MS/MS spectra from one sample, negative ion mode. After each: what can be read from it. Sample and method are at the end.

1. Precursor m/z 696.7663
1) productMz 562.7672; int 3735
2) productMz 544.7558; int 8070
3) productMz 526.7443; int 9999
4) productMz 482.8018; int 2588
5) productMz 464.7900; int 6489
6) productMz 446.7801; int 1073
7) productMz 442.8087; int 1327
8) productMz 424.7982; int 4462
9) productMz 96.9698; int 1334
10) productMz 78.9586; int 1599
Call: Reads as inorganic or metal-containing ion. Estimated probability 0.80.

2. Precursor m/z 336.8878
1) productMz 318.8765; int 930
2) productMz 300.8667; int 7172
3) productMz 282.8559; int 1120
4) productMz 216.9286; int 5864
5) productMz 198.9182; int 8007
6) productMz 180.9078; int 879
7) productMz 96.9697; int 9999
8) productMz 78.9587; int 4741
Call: Reads as inorganic or metal-containing ion. Estimated probability 0.80.

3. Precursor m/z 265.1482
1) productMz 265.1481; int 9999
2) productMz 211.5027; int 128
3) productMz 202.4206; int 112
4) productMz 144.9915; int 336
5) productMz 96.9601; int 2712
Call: [M-H]- of C12H26O4S; a weak lead is Dodecyl sulfate, CCCCCCCCCCCCOS(=O)(=O)O or something close to it. This scan alone may not settle the call. Estimated probability 0.70.
Ranked candidates for C12H26O4S [M-H]-: 0.70 Dodecyl sulfate, CCCCCCCCCCCCOS(=O)(=O)O; 0.30 other
Peak assignments: m/z 265.1481 precursor; m/z 96.9601 HO4S- (C12H24 lost)

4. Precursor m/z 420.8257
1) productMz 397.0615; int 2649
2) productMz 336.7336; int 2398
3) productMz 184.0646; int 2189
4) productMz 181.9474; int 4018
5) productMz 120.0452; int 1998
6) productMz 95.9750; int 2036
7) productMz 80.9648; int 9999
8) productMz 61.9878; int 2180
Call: Reads as inorganic or metal-containing ion. Estimated probability 0.65.

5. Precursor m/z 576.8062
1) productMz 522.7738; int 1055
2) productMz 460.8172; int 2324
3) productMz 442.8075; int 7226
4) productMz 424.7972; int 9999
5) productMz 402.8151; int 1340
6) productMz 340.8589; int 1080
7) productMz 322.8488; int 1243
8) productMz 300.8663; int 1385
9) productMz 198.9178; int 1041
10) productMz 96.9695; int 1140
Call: Reads as inorganic or metal-containing ion. Estimated probability 0.80.

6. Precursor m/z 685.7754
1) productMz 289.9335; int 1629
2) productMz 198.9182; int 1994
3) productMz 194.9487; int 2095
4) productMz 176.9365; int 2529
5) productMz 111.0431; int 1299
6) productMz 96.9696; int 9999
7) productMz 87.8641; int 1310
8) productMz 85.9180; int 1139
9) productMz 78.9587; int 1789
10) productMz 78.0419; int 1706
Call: Reads as inorganic or metal-containing ion. Estimated probability 0.80.

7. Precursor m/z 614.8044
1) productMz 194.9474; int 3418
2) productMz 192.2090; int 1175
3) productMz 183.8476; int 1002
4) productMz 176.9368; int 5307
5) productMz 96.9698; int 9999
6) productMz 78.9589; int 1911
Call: Reads as inorganic or metal-containing ion. Estimated probability 0.80.

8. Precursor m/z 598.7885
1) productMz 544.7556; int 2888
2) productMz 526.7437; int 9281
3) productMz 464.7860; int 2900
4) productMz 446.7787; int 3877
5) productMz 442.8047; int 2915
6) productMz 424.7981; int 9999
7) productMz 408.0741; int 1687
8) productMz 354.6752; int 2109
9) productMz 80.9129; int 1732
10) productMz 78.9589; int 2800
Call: Reads as inorganic or metal-containing ion. Estimated probability 0.80.

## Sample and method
Source: Homo sapiens
MS platform: Thermo Q Exactive Orbitrap
Extract: butanol-methanol (1:1)
Strain: LNCaP AI
Material: LNCaP AI cells
Method: negative polarity, reversed-phase C18
Sample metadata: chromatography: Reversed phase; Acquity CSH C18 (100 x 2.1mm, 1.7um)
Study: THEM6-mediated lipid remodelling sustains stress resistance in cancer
